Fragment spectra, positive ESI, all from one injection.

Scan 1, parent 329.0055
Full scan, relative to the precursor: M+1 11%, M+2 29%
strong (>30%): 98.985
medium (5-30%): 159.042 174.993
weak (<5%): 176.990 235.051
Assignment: Ion formula probably C9H19Cl3O4P+. What was isolated is the M+2 isotope of that ion. Elutes at 285 s. CE 27.5.

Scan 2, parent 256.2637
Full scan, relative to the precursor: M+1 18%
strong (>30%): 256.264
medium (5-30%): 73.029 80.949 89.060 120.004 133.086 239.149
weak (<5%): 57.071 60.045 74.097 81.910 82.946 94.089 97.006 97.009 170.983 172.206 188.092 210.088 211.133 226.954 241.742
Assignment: By mass alone: 172.206 C11H26N+, 74.097 C4H12N+. Formula: undetermined. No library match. Elutes at 276 s. CE 27.5.

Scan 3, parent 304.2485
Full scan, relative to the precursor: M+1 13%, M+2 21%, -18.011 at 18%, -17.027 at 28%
strong (>30%): 90.977 111.117 [C8H15+]
medium (5-30%): 53.921 56.042 56.939 57.071 [C4H9+] 69.071 [C5H9+] 71.086 [C5H11+] 80.949 82.946 87.022 91.055 [C7H7+] 97.007 107.967 164.921 173.172 199.170 [C12H23O2+] 203.128 [C10H19O4+] 257.169 267.706 294.204
Assignment: [M+NH4]+ of C16H30O4; best candidate, uncertain: 2,2,4-Trimethyl-1,3-pentadienol diisobutyrate, CC(C)C(=O)OCC(C)(C)C(OC(=O)C(C)C)C(C)C. Class: Carboxylic acids and derivatives. Elutes at 279 s. CE 27.5.
Candidates for C16H30O4 [M+NH4]+, with the chance of each: 2,2,4-Trimethyl-1,3-pentadienol diisobutyrate, CC(C)C(=O)OCC(C)(C)C(OC(=O)C(C)C)C(C)C 59%; other 41%

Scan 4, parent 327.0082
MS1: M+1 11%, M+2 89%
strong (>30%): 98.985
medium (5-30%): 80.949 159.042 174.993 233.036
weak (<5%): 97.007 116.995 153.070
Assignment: Ion formula probably C9H19Cl3O4P+. Elutes at 275 s. CE 27.5.

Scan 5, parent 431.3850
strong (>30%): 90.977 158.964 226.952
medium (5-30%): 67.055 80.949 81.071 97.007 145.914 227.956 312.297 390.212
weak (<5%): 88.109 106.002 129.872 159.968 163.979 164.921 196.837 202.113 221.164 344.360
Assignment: By mass alone: 81.071 C6H9+, 67.055 C5H7+. Formula: undetermined. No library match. The spectrum may be mixed. Elutes at 281 s. CE 27.5.

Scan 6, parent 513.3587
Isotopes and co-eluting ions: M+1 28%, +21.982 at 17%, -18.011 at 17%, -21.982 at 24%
strong (>30%): 57.071 [C4H9+] 89.060 133.086 383.224 [C24H31O4+] 439.285 [C28H39O4+]
medium (5-30%): 87.045 [C4H7O2+] 97.006 97.009 134.090 149.118 [C7H17O3+] 164.921 167.148 177.112 286.111 309.184 327.160 [C20H23O4+] 344.032 355.225 365.251 448.065 495.347 504.014
Assignment: Ion C32H49O5+, likely [M+H]+ of C32H48O5; structure open. Elutes at 289 s. CE 27.5.

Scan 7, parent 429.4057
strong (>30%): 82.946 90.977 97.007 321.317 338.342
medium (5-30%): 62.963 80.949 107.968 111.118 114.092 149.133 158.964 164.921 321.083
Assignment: By mass alone: 149.133 C11H17+, 114.092 C6H12NO+, 111.118 C8H15+. Formula: undetermined. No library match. The spectrum may be mixed. Elutes at 276 s. CE 27.5.

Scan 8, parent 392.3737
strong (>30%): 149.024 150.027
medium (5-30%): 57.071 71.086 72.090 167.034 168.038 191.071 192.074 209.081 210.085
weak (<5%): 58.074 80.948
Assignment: Ion formula probably C22H50NO4+. The spectrum may be mixed. Elutes at 276 s. CE 27.5.

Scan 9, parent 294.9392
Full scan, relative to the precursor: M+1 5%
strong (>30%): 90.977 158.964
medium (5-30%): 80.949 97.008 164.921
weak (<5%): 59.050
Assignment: Likely inorganic or metal-containing ion. Elutes at 289 s. CE 27.5.

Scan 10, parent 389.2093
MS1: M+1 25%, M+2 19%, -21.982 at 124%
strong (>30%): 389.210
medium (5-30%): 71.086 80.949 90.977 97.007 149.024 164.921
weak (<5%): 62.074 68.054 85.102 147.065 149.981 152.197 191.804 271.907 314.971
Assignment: Composition C24H30NaO3+; not identified further. Another ion of the same compound would help confirm this. Elutes at 284 s. CE 27.5.

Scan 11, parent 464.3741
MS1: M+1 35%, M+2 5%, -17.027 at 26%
strong (>30%): 74.097 [C4H12N+]
medium (5-30%): 80.949 90.977 97.007 102.128 [C6H16N+] 164.921 222.880
weak (<5%): 71.086 [C5H11+] 151.006 179.068 203.225 220.256 251.106 318.114 353.202
Assignment: Ion formula probably C28H50NO4+. A better scan would help confirm this. Elutes at 289 s. CE 27.5.

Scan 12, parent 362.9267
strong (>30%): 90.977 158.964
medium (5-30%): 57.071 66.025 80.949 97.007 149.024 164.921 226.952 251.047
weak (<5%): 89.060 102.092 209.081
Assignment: Likely salt cluster ion: C5H5O10Na6+. The spectrum may be mixed. Elutes at 280 s. CE 27.5.

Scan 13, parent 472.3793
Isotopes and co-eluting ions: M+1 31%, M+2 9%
strong (>30%): 57.071 [C4H9+] 259.133 [C16H19O3+] 315.197 [C20H27O3+]
medium (5-30%): 70.991 74.097 [C4H12N+] 80.948 82.946 90.977 97.006 97.009 102.128 [C6H16N+] 119.131 176.806 203.071 [C12H11O3+] 237.030 278.894 371.257 443.140
Assignment: Ion formula probably C30H50NO3+. Elutes at 289 s. CE 27.5.

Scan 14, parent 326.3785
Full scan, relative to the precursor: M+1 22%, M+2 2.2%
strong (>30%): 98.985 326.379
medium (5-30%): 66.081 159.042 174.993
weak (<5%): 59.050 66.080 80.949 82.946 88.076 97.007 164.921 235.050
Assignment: Ion formula probably C22H48N+. The call may need more than this one scan. Elutes at 286 s. CE 27.5.

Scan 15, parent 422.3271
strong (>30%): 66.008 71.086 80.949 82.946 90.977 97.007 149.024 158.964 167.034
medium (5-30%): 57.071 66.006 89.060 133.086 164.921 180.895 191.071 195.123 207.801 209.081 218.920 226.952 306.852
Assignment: Composition C25H44NO4+; not identified further. Much of the strong signal is not assigned to this ion. The spectrum may be mixed. Elutes at 281 s. CE 27.5.

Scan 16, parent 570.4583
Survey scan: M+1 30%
strong (>30%): 89.060 [C4H9O2+] 97.008 133.086 [C6H13O3+] 177.113 [C8H17O4+]
medium (5-30%): 57.071 [C4H9+] 87.045 [C4H7O2+] 87.081 [C5H11O+] 107.071 [C4H11O3+] 120.094 124.110 149.118 [C7H17O3+] 164.952 169.995 171.888 187.827 198.910 277.720 359.085 371.227 398.651 468.480 470.258
Assignment: Ion C29H64NO9+, likely [M+NH4]+ of C29H60O9; structure open. Class: Organooxygen compounds. Elutes at 279 s. CE 27.5.
Candidates for C29H60O9 [M+NH4]+, with the chance of each: CCCCCCCCCCCCCOCCOCCOCCOCCOCCOCCOCCOCCO 17%; CCCCCCCCCCCC(C)OCCOCCOCCOCCOCCOCCOCCOCCO 10%; CCCCCCCCCCOCCOCCOCCOCCOCCOCCOCCOCCOC(C)C 5%; CC(C)CCCCCCCCCCOCCOCCOCCOCCOCCOCCOCCOCCO 3%; other 65%

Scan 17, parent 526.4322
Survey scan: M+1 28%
strong (>30%): 89.060 133.086
medium (5-30%): 54.037 71.086 [C5H11+] 80.949 90.977 97.008 98.886 102.128 103.033 107.071 [C4H11O3+] 128.954 130.087 134.016 149.118 [C7H17O3+] 177.113 195.913 216.923 253.259 283.175 327.202 336.031
Assignment: Ion C27H60NO8+, likely [M+NH4]+ of C27H56O8; structure open. Class: Organooxygen compounds. Elutes at 286 s. CE 27.5.
Candidates for C27H56O8 [M+NH4]+, with the chance of each: CCCCCCCCCCCCCOCCOCCOCCOCCOCCOCCOCCO 27%; CC(C)CCCCCCCCCCOCCOCCOCCOCCOCCOCCOCCO 7%; CCCCCCCCCCCC(C)OCCOCCOCCOCCOCCOCCOCCO (in silico) 4%; other 62%

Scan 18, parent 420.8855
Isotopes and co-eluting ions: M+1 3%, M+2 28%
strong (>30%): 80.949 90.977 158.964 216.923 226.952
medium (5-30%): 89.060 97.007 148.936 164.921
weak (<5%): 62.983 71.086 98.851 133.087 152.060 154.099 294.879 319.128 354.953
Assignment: Likely inorganic or metal-containing ion. Elutes at 288 s. CE 27.5.

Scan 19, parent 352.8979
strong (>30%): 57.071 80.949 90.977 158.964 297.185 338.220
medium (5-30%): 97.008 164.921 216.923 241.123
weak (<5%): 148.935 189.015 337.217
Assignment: Likely inorganic or metal-containing ion. A better scan would help confirm this. The spectrum may be mixed. Elutes at 288 s. CE 27.5.

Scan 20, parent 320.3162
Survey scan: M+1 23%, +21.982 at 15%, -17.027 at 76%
strong (>30%): 57.071 [C4H9+] 71.086 [C5H11+] 89.060 107.071 [C4H11O3+]
medium (5-30%): 73.029 [C3H5O2+] 80.949 84.051 85.102 [C6H13+] 97.008 111.117 [C8H15+] 149.180 167.128 181.070 194.013 244.188 316.125
Assignment: Tentatively 2-(2-tetradecoxyethoxy)ethanol, CCCCCCCCCCCCCCOCCOCCO or a related isomer (C18H38O3, [M+NH4]+). Elutes at 288 s. CE 27.5.
Candidates for C18H38O3 [M+NH4]+, with the chance of each: 2-(2-tetradecoxyethoxy)ethanol, CCCCCCCCCCCCCCOCCOCCO 55%; other 45%

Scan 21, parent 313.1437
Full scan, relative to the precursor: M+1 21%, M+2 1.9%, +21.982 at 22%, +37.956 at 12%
strong (>30%): 91.055 [C7H7+]
medium (5-30%): 57.071 [C4H9+] 149.024 [C8H5O3+] 159.021 209.081 [C11H13O4+] 215.084
weak (<5%): 59.050 191.071 [C11H11O3+] 275.141
Assignment: Likely Benzyl butyl phthalate, CCCCOC(=O)c1ccccc1C(=O)OCc1ccccc1 or a close isomer (C19H20O4, [M+H]+). Class: Benzene and substituted derivatives. Elutes at 285 s. CE 27.5.
Candidates for C19H20O4 [M+H]+, with the chance of each: Benzyl butyl phthalate, CCCCOC(=O)c1ccccc1C(=O)OCc1ccccc1 83%; other 17%

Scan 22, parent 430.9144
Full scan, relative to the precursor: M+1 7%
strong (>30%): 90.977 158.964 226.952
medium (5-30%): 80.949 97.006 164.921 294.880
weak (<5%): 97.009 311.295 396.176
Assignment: Likely salt cluster ion: C6H6O12Na7+. Elutes at 288 s. CE 27.5.

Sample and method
Source: Homo sapiens
Mass spectrometer: Thermo Q Exactive Orbitrap
Study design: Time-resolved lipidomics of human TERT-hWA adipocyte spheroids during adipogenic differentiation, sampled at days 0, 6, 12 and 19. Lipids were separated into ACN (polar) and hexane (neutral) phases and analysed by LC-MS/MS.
Treatment: adipogenic differentiation cocktail
Strain: TERT-hWA
Material: Adipocyte spheroids
Extract: hexane phase
Time: day 6
Method: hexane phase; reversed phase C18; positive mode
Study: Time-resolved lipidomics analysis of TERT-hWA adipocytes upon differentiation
